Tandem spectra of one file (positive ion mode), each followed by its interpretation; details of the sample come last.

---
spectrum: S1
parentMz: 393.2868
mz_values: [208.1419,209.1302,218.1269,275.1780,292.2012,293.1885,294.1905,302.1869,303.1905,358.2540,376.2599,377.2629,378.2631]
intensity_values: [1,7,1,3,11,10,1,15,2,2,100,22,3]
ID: [M+NH4]+ of C21H33N3O3; best candidate, uncertain: CC(C)(C)C(=O)Nc1cc(NC(=O)C(C)(C)C)cc(NC(=O)C(C)(C)C)c1. Class: Benzene and substituted derivatives. Observed at 333 s.
Structure candidates for C21H33N3O3 [M+NH4]+, most likely first: CC(C)(C)C(=O)Nc1cc(NC(=O)C(C)(C)C)cc(NC(=O)C(C)(C)C)c1 0.67 | N-[3,5-bis(2-methylbutanoylamino)phenyl]-2-methylbutanamide, CCC(C)C(=O)Nc1cc(NC(=O)C(C)CC)cc(NC(=O)C(C)CC)c1 0.05 | not listed 0.28
Annotated peaks: 292.2012 C16H26N3O2+ loss of C5H11NO | 293.1885 C19H23N3+• | 302.1869 C19H26O3+• | 376.2599 C21H34N3O3+ loss of NH3

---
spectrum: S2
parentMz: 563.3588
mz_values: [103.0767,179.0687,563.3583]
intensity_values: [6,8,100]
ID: Ion formula probably C32H51O8+. This scan alone may not settle the call. Observed at 393 s.

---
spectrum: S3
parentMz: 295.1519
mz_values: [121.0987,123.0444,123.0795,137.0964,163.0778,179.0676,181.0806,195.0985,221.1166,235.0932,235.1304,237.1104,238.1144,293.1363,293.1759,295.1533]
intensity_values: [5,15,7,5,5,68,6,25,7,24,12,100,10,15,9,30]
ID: Ion formula probably C14H24NaO5+. Observed at 583 s.
Structure candidates for C14H24O5 [M+Na]+, most likely first: 1,2-bis[(4S)-2,2-dimethyl-1,3-dioxolan-4-yl]but-3-en-2-ol, C=CC(O)(CC1COC(C)(C)O1)C1COC(C)(C)O1 0.16 | not listed 0.84
Annotated peaks: 123.0444 C7H7O2+ loss of C7H17NaO3 | 123.0795 C8H11O+ loss of C6H13NaO4 | 137.0964 C9H13O+ loss of C5H11NaO4 | 179.0676 C8H12NaO3+ loss of C6H12O2 | 195.0985 C9H16NaO3+ loss of C5H8O2 | 221.1166 C13H17O3+ loss of CH7NaO2 | 235.0932 C11H16NaO4+ loss of C3H8O | 235.1304 C12H20NaO3+ loss of C2H4O2 | 237.1104 C11H18NaO4+ loss of C3H6O | 295.1533 C14H24NaO5+ precursor

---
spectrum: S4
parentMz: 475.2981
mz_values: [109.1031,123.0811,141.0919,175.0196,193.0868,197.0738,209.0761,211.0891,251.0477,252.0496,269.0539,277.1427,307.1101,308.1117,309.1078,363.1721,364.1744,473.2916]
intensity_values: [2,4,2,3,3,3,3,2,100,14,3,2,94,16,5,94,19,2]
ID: Likely formula C28H43O4P ([M+H]+, ion C28H44O4P+). Class: Organic phosphoric acids and derivatives. Observed at 483 s.
Structure candidates for C28H43O4P [M+H]+, most likely first: bis(2,4-ditert-butylphenyl) hydrogen phosphate, CC(C)(C)c1ccc(OP(=O)(O)Oc2ccc(C(C)(C)C)cc2C(C)(C)C)c(C(C)(C)C)c1 0.30 | bis(2,6-ditert-butylphenyl) hydrogen phosphate, CC(C)(C)c1cccc(C(C)(C)C)c1OP(=O)(O)Oc1c(C(C)(C)C)cccc1C(C)(C)C 0.07 | CC(C)(C)CC(C)(C)c1ccc(OP(=O)(O)Oc2ccc(C(C)(C)CC(C)(C)C)cc2)cc1 0.04 | bis(3,5-ditert-butylphenyl) hydrogen phosphate, CC(C)(C)c1cc(OP(=O)(O)Oc2cc(C(C)(C)C)cc(C(C)(C)C)c2)cc(C(C)(C)C)c1 0.03 | not listed 0.56
Annotated peaks: 123.0811 C8H11O+ | 251.0477 C12H12O4P+ | 307.1101 C16H20O4P+ loss of C12H24 | 363.1721 C20H28O4P+ loss of C8H16

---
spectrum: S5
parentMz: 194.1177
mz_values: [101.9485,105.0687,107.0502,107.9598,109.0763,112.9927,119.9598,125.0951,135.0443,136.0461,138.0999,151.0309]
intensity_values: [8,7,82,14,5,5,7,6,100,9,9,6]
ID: Ion formula probably C11H16NO2+. The call may need more than this one scan. Observed at 15 s.
Annotated peaks: 107.0502 C7H7O+ loss of C4H9NO | 135.0443 C8H7O2+ loss of C3H9N

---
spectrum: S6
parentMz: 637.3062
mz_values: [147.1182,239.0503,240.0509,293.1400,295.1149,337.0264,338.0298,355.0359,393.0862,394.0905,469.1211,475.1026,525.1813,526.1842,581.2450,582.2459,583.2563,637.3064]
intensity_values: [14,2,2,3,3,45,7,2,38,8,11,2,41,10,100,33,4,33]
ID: Ion formula probably C33H51O8P2+. Observed at 491 s.
Structure candidates for C33H50O8P2 [M+H]+, most likely first: CC(C)(C)c1ccc(OP2(=O)OCC3(CO2)COP(=O)(Oc2ccc(C(C)(C)C)cc2C(C)(C)C)OC3)c(C(C)(C)C)c1 0.47 | not listed 0.53
Annotated peaks: 337.0264 C18H10O5P+ | 393.0862 C15H23O8P2+ | 469.1211 C21H27O8P2+ loss of C12H24 | 525.1813 C25H35O8P2+ loss of C8H16 | 581.2450 C29H43O8P2+ loss of C4H8 | 637.3064 C33H51O8P2+ precursor

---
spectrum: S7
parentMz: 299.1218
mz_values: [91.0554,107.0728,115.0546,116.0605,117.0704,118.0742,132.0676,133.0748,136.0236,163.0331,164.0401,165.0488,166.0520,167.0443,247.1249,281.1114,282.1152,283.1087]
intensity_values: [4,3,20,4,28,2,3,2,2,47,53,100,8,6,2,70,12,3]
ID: [M+H]+ of C17H18N2OS; best candidate, uncertain: Cc1ccc2nc(SCC(C)(O)c3ccccc3)[nH]c2c1. Class: Benzimidazoles. Observed at 238 s.
Structure candidates for C17H18N2OS [M+H]+, most likely first: Cc1ccc2nc(SCC(C)(O)c3ccccc3)[nH]c2c1 0.64 | not listed 0.36
Annotated peaks: 91.0554 C7H7+ | 115.0546 C9H7+ loss of C8H12N2OS | 117.0704 C9H9+ loss of C8H10N2OS | 163.0331 C8H7N2S+ loss of C9H12O | 164.0401 C8H8N2S+• | 165.0488 C8H9N2S+ loss of C9H10O | 281.1114 C17H17N2S+ loss of H2O

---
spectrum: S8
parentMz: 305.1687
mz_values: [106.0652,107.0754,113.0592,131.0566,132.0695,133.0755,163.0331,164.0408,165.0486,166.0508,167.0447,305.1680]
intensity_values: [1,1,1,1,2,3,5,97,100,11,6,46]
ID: Ranked ion formulas (unconfirmed): C17H25N2OS+ (74% of fragment height). Observed at 351 s.

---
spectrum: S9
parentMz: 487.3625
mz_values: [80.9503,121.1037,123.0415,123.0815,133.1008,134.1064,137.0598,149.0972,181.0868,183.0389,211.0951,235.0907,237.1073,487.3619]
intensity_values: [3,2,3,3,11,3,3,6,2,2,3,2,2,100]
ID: Small ions: 149.0972 C10H13O+, 133.1008 C10H13+, 123.0815 C8H11O+. Observed at 453 s.

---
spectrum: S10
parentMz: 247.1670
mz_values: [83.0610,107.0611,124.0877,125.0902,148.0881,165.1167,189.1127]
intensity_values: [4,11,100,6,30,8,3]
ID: Ion formula probably C12H19N6+. Observed at 556 s.
Annotated peaks: 107.0611 C6H7N2+ loss of C6H12N4 | 124.0877 C6H10N3+ loss of C6H9N3 | 148.0881 C8H10N3+ loss of C4H9N3

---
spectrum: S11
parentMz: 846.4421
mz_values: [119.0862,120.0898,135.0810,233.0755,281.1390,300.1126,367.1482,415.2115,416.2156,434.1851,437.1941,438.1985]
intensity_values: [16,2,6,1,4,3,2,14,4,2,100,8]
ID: Small ions: 135.0810 C9H11O+, 119.0862 C9H11+. Observed at 346 s.

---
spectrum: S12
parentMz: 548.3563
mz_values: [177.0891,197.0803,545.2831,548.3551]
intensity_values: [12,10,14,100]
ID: Ion formula probably C24H55NO10P+. This scan alone may not settle the call. Observed at 413 s.

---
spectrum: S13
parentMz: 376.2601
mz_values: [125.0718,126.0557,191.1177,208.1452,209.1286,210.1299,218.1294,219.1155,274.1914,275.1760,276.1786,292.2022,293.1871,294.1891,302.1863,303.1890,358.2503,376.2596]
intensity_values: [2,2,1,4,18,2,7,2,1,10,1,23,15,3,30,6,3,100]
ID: Likely CC(C)(C)C(=O)Nc1cc(NC(=O)C(C)(C)C)cc(NC(=O)C(C)(C)C)c1 (C21H33N3O3, [M+H]+). Class: Benzene and substituted derivatives. Observed at 332 s.
Structure candidates for C21H33N3O3 [M+H]+, most likely first: CC(C)(C)C(=O)Nc1cc(NC(=O)C(C)(C)C)cc(NC(=O)C(C)(C)C)c1 0.71 | not listed 0.29
Annotated peaks: 125.0718 C6H9N2O+ | 126.0557 C6H8NO2+ | 208.1452 C11H18N3O+ loss of C10H16O2 | 209.1286 C11H17N2O2+ loss of C10H17NO | 218.1294 C12H16N3O+ loss of C9H18O2 | 275.1760 C16H23N2O2+ (piece *c1cc(NC(=O)C(C)(C)C)cc(NC(=O)C(C)(C)C)c1) | 292.2022 C16H26N3O2+ (piece *Nc1cc(NC(=O)C(C)(C)C)cc(NC(=O)C(C)(C)C)c1) | 293.1871 C16H25N2O3+ loss of C5H9N | 302.1863 C17H24N3O2+ loss of C4H10O | 358.2503 C21H32N3O2+ loss of H2O | 376.2596 C21H34N3O3+ precursor

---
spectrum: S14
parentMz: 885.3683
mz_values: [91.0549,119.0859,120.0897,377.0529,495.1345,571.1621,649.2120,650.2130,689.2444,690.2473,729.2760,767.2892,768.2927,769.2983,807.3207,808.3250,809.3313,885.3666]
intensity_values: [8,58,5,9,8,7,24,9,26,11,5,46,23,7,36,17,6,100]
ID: [M+H]+ of C53H58O8P2; best candidate, uncertain: CC(C)(c1ccccc1)c1ccc(OP2(=O)OCC3(CO2)COP(=O)(Oc2ccc(C(C)(C)c4ccccc4)cc2C(C)(C)c2ccccc2)OC3)c(C(C)(C)c2ccccc2)c1. Observed at 540 s.
Structure candidates for C53H58O8P2 [M+H]+, most likely first: CC(C)(c1ccccc1)c1ccc(OP2(=O)OCC3(CO2)COP(=O)(Oc2ccc(C(C)(C)c4ccccc4)cc2C(C)(C)c2ccccc2)OC3)c(C(C)(C)c2ccccc2)c1 0.55 | not listed 0.45
Annotated peaks: 91.0549 C7H7+ | 119.0859 C9H11+ | 729.2760 C41H47O8P2+ loss of C12H12 | 768.2927 C51H46O3P2+• | 807.3207 C47H53O8P2+ loss of C6H6 | 885.3666 C53H59O8P2+ precursor

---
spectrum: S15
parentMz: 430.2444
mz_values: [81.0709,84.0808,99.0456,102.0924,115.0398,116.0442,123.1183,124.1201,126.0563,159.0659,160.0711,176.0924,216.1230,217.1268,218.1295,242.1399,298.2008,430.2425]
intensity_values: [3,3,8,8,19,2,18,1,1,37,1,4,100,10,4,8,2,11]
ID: Likely COC(=O)CCC(=O)OCCN1C(C)(C)CC(OC(=O)CCC(=O)OC)CC1(C)C (C21H35NO8, [M+H]+). Class: Carboxylic acids and derivatives. Observed at 209 s.
Structure candidates for C21H35NO8 [M+H]+, most likely first: COC(=O)CCC(=O)OCCN1C(C)(C)CC(OC(=O)CCC(=O)OC)CC1(C)C 0.78 | not listed 0.22
Annotated peaks: 102.0924 C5H12NO+ | 115.0398 C5H7O3+ (piece *C(=O)CCC(=O)OC) | 159.0659 C7H11O4+ (piece *CCOC(=O)CCC(=O)OC) | 176.0924 C7H14NO4+ | 216.1230 C10H18NO4+ | 242.1399 C12H20NO4+ loss of C9H16O4 | 430.2425 C21H36NO8+ precursor

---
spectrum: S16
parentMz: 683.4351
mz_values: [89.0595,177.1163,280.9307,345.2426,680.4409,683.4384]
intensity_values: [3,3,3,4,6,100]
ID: Ion formula probably C35H64NaO11+. Observed at 425 s.

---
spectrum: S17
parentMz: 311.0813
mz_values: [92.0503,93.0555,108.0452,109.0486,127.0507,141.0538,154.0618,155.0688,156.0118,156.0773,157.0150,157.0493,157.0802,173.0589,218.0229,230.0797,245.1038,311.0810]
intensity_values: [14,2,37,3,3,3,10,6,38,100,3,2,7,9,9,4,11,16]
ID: Likely Sulfadimethoxine, COc1cc(NS(=O)(=O)c2ccc(N)cc2)nc(OC)n1 (C12H14N4O4S, [M+H]+). Class: Benzene and substituted derivatives. Observed at 234 s.
Structure candidates for C12H14N4O4S [M+H]+, most likely first: Sulfadimethoxine, COc1cc(NS(=O)(=O)c2ccc(N)cc2)nc(OC)n1 0.79 | sulphamoprine, COc1cc(OC)nc(NS(=O)(=O)c2ccc(N)cc2)n1 0.09 | Sulfadoxine, COc1ncnc(NS(=O)(=O)c2ccc(N)cc2)c1OC 0.05 | not listed 0.07
Annotated peaks: 92.0503 C6H6N+ (piece *c1ccc(N)cc1) | 108.0452 C6H6NO+ | 154.0618 C6H8N3O2+ (piece *Nc1cc(OC)nc(OC)n1) | 156.0118 C6H6NO2S+ (piece *S(=O)(=O)c1ccc(N)cc1) | 156.0773 C6H10N3O2+ (piece *Nc1cc(OC)nc(OC)n1) | 218.0229 C6H8N3O4S+ (piece *S(=O)(=O)Nc1cc(OC)nc(OC)n1) | 245.1038 C12H13N4O2+ loss of H2O2S | 311.0810 C12H15N4O4S+ precursor

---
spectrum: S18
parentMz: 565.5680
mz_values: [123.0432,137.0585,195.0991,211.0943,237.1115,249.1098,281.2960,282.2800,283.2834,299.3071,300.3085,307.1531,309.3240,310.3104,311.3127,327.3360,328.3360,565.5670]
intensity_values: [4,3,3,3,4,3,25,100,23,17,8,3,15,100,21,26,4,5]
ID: Likely N-[2-(hexadecanoylamino)ethyl]octadecanamide, CCCCCCCCCCCCCCCCCC(=O)NCCNC(=O)CCCCCCCCCCCCCCC or a close isomer (C36H72N2O2, [M+H]+). Observed at 557 s.
Structure candidates for C36H72N2O2 [M+H]+, most likely first: N-[2-(hexadecanoylamino)ethyl]octadecanamide, CCCCCCCCCCCCCCCCCC(=O)NCCNC(=O)CCCCCCCCCCCCCCC 0.72 | not listed 0.28
Annotated peaks: 123.0432 C7H7O2+ | 281.2960 C18H37N2+ | 282.2800 C18H36NO+ | 299.3071 C18H39N2O+ | 310.3104 C20H40NO+ | 327.3360 C20H43N2O+ | 565.5670 C36H73N2O2+ precursor

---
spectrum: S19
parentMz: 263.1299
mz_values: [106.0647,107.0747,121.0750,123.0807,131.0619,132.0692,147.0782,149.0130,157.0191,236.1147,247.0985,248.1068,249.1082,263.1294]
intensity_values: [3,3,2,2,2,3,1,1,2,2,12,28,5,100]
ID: Ion formula probably C15H19O4+. This scan alone may not settle the call. Observed at 311 s.

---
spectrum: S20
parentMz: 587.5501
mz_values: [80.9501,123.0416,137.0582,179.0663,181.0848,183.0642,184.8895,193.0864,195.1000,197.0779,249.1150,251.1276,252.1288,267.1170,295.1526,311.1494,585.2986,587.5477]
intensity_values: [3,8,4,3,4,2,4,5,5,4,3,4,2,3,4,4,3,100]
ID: Composition C36H72N2NaO2+; not identified further. This ion alone may not settle the call. Observed at 553 s.

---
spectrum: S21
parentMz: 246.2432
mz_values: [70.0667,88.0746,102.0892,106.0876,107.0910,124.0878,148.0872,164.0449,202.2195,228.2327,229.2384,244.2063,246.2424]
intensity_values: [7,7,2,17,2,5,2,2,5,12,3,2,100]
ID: Composition C14H32NO2+; not identified further. This scan alone may not settle the call. Observed at 275 s.

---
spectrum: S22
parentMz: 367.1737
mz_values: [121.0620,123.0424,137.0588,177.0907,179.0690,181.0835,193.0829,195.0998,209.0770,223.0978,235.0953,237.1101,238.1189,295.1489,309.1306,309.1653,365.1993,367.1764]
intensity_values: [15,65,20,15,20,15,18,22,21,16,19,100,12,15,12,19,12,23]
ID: Likely formula C17H28O7 ([M+Na]+, ion C17H28NaO7+). Observed at 600 s.
Annotated peaks: 121.0620 C6H10NaO+ | 123.0424 C5H8NaO2+ | 137.0588 C8H9O2+ | 177.0907 C11H13O2+ loss of C6H15NaO5 | 179.0690 C8H12NaO3+ loss of C9H16O4 | 181.0835 C8H14NaO3+ loss of C9H14O4 | 193.0829 C9H14NaO3+ loss of C8H14O4 | 195.0998 C9H16NaO3+ loss of C8H12O4 | 223.0978 C12H15O4+ loss of C5H13NaO3 | 235.0953 C11H16NaO4+ loss of C6H12O3 | 237.1101 C11H18NaO4+ loss of C6H10O3 | 309.1306 C14H22NaO6+ loss of C3H6O

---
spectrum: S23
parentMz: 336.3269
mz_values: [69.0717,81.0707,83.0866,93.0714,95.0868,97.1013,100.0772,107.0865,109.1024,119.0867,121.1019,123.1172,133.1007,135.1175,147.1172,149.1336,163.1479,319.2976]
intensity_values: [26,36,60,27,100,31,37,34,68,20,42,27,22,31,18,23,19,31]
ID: Composition C22H42NO+; not identified further. Observed at 522 s.
Annotated peaks: 81.0707 C6H9+ | 83.0866 C6H11+ | 97.1013 C7H13+ | 107.0865 C8H11+ | 109.1024 C8H13+ | 119.0867 C9H11+ | 121.1019 C9H13+ | 123.1172 C9H15+ | 133.1007 C10H13+ | 135.1175 C10H15+ | 147.1172 C11H15+ loss of C11H27NO | 149.1336 C11H17+ loss of C11H25NO | 163.1479 C12H19+ loss of C10H23NO

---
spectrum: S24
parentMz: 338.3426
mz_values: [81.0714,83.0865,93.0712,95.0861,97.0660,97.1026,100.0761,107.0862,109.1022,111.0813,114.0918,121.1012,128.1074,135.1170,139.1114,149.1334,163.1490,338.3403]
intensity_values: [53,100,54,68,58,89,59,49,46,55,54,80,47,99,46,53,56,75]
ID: Likely formula C22H43NO ([M+H]+, ion C22H44NO+). Observed at 577 s.
Annotated peaks: 83.0865 C6H11+ | 95.0861 C7H11+ | 100.0761 C5H10NO+ | 107.0862 C8H11+ | 109.1022 C8H13+ | 111.0813 C7H11O+ | 114.0918 C6H12NO+ | 121.1012 C9H13+ | 128.1074 C7H14NO+ | 135.1170 C10H15+ | 139.1114 C9H15O+ loss of C13H29N | 149.1334 C11H17+ loss of C11H27NO | 163.1490 C12H19+ loss of C10H25NO | 338.3403 C22H44NO+ precursor

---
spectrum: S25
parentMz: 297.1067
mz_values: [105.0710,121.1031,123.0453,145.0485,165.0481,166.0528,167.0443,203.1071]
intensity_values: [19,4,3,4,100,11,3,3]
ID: Ion formula probably C17H17N2OS+. Observed at 284 s.
Annotated peaks: 105.0710 C8H9+ loss of C9H8N2OS | 165.0481 C8H9N2S+ loss of C9H8O

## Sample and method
Organism or sample type: Diceros bicornis
MS platform: maXis
Preparation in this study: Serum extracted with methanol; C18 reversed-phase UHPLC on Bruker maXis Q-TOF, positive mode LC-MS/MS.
Sample: material: serum; extract: methanol; treatment: undigested
Title: SD Zoo - Rhino serum - 2020
Keywords: Rhino, serum metabolome
